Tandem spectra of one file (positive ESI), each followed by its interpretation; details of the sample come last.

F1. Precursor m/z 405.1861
130.0499[244] C5H8NO3+; 132.1018[494] C6H14NO2+; 176.0707[309] C10H10NO2+; 187.1076[441] C8H15N2O3+; 198.1124[399] C10H16NO3+; 201.1232[567] C9H17N2O3+; 208.0604[999] C10H10NO4+; 215.1390[465] C10H19N2O3+; 219.1340[248] C9H19N2O4+; 233.1497[285] C10H21N2O4+; 238.0709[294]; 244.1180[739] C11H18NO5+; 256.0815[246] C11H14NO6+; 301.1395[334] C13H21N2O6+; 305.2186[321]; 339.1550[899] C16H23N2O6+ (CH6O3 lost); 365.1059[569]; 387.1744[316]
Annotation?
Best ion formula, uncertain: C17H29N2O9+. This scan alone may not settle the call. Estimated probability 0.54. RT 78 s.

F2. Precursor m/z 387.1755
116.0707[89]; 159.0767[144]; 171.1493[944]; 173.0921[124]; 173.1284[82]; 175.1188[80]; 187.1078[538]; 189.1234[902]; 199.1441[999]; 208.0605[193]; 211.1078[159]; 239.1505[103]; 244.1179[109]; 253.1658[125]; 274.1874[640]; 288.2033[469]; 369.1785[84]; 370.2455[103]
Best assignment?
Low-mass fragments fit 173.1284 C8H17N2O2+, 173.0921 C7H13N2O3+, 171.1493 C9H19N2O+, 159.0767 C6H11N2O3+, 116.0707 C5H10NO2+. RT 80 s.

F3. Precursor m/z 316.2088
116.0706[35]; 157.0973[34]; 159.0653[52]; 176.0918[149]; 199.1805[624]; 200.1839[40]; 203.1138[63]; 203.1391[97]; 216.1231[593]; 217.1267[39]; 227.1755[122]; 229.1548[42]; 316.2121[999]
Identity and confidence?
Low-mass fragments fit 116.0706 C5H10NO2+. RT 81 s.

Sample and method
Mass spectrometer: Q Exactive
Study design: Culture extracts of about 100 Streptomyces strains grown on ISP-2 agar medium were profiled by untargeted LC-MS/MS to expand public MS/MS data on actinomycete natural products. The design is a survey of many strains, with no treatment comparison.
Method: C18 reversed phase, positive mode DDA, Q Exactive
Run type: pooled QC
Project: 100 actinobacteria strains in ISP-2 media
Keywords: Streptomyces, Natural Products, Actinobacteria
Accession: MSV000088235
